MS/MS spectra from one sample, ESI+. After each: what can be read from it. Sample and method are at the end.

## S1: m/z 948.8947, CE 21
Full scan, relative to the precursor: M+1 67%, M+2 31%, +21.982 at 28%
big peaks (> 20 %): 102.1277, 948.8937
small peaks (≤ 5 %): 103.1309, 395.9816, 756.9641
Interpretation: Ion formula probably C60H118NO6+. A better scan would help confirm this. (p = 0.71). RT 745 s.

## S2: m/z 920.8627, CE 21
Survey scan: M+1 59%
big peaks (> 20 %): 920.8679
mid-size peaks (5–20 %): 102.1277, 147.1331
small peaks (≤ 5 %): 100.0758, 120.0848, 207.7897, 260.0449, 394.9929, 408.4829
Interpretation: Ion formula probably C58H114NO6+. A better scan would help confirm this. RT 745 s.

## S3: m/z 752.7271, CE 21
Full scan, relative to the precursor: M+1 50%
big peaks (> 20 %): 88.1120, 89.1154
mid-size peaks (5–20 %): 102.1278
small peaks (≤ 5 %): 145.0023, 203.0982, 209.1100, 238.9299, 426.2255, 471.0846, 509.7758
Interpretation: Ion formula probably C51H94NO2+. A better scan would help confirm this. (p = 0.72). RT 746 s.

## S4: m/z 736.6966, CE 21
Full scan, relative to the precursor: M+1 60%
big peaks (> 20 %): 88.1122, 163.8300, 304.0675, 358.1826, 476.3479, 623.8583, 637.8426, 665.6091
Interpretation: Ion formula probably C50H90NO2+. Much of the strong signal is not assigned to this ion. RT 746 s.

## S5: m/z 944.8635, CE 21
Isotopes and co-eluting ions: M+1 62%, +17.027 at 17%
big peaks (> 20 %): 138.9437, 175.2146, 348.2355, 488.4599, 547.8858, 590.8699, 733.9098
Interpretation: Ion formula probably C60H114NO6+. A better scan would help confirm this. Much of the strong signal is not assigned to this ion. RT 746 s.

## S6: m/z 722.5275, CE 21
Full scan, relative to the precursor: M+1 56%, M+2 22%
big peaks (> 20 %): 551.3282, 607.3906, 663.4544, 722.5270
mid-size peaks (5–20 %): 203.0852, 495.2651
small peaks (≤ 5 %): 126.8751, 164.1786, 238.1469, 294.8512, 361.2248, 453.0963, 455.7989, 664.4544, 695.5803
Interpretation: Neutral losses: C3H9N to 663.4544. Formula candidates: C45H73NO4P+ (65% of fragment height). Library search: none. RT 747 s.

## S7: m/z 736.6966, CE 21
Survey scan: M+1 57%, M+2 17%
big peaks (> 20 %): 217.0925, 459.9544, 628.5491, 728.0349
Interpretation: Ion formula probably C50H90NO2+. A better scan would help confirm this. Much of the strong signal is not assigned to this ion. RT 747 s.

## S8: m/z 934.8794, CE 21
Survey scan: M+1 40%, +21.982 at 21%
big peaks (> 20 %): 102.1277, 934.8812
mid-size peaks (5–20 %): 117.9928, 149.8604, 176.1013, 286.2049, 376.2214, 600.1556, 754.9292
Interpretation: Ion formula probably C59H116NO6+. RT 747 s.

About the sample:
Organism: Homo sapiens; human cytomegalovirus
MS platform: Thermo Orbitrap Exploris 240
Preparation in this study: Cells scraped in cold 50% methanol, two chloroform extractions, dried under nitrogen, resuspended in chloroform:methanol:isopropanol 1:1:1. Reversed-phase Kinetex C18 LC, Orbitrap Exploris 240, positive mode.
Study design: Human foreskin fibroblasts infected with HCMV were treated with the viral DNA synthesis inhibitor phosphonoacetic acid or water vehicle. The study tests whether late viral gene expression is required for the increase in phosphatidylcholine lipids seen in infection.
Sample: treatment: HCMV infection with vehicle (water); strain: primary human foreskin fibroblasts (HFF); material: cultured primary fibroblast cells; method: positive mode, reversed phase C18; time: 72 hours post infection
Title: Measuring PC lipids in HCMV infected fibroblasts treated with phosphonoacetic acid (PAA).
